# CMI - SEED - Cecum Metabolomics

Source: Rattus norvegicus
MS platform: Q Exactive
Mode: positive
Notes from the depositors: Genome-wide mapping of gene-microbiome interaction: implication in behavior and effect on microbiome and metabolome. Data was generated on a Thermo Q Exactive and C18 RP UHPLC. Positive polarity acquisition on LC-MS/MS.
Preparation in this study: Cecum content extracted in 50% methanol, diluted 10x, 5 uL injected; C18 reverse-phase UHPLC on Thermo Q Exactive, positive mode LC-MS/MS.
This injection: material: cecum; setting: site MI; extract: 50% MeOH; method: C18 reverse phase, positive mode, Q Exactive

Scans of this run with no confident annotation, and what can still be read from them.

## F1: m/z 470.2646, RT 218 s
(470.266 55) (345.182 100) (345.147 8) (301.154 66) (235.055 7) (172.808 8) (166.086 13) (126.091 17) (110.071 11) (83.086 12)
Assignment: Ranked ion formulas (unconfirmed): C26H36N3O5+ (73% of fragment height). The first would be C26H35N3O5 as [M+H]+. Under C26H36N3O5+: fragments: 345.182 C19H25N2O4+, 301.154 C17H21N2O3+, 166.086 C9H12NO2+, 126.091 C7H12NO+, 110.071 C5H8N3+, 83.086 C6H11+. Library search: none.

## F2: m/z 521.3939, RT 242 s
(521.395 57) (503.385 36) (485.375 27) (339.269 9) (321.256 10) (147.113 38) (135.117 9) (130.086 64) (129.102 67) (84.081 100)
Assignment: [M+H]+ of C30H52N2O5; probably CC(CCC(=O)NCCCCC(N)C(=O)O)C1CCC2C3CCC4CC(O)CCC4(C)C3CC(O)C12C or a near isomer. (p = 0.86).
Structure candidates for C30H52N2O5 [M+H]+, most likely first: Lys-CDCA, CC(CCC(=O)NC(CCCCN)C(=O)O)C1CCC2C3C(O)CC4CC(O)CCC4(C)C3CCC12C, p=0.05; CC(CCC(=O)NCCCCC(N)C(=O)O)C1CCC2C3C(O)CC4CC(O)CCC4(C)C3CCC12C (in silico), p=0.04; CC(CCC(=O)NCCCCC(N)C(=O)O)C1CCC2C3CCC4CC(O)CCC4(C)C3CC(O)C12C, p=0.04; CC(CCC(=O)NCCCCC(N)C(=O)O)C1CCC2C3CC(O)C4CC(O)CCC4(C)C3CCC12C (in silico), p=0.04; other, p=0.83
Peak assignments: 84.081 C5H10N+; 129.102 C6H13N2O+; 130.086 C6H12NO2+; 135.117 C10H15+; 147.113 C6H15N2O2+; 485.375 C30H49N2O3+ (2 H2O lost); 503.385 C30H51N2O4+ (H2O lost); 521.395 precursor

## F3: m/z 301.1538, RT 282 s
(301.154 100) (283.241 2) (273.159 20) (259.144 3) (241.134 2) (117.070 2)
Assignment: C17H21N2O3+; most likely C17H20N2O3 as [M+H]+. No structure assigned. (p = 0.79).
Peak assignments: 117.070 C9H9+; 241.134 C15H17N2O+ (C2H4O2 lost); 259.144 C15H19N2O2+ (C2H2O lost); 273.159 C16H21N2O2+ (CO lost); 301.154 precursor

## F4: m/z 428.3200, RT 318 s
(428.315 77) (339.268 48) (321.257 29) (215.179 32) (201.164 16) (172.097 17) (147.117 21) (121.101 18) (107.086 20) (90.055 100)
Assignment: By mass alone: 172.097 C8H14NO3+, 147.117 C11H15+, 121.101 C9H13+, 107.086 C8H11+, 90.055 C3H8NO2+. Ranked ion formulas (unconfirmed): C24H46NO3S+ (86% of fragment height). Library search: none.

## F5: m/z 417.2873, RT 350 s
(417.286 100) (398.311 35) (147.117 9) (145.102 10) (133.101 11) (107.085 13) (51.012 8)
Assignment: By mass alone: 147.117 C11H15+, 133.101 C10H13+, 107.085 C8H11+. No formula scored well. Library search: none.

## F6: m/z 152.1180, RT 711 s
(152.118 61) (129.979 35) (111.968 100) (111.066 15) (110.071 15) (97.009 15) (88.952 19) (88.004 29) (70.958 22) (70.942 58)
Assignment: Ion formula probably C8H14N3+. Some main peaks are unassigned, so the spectrum may be mixed.
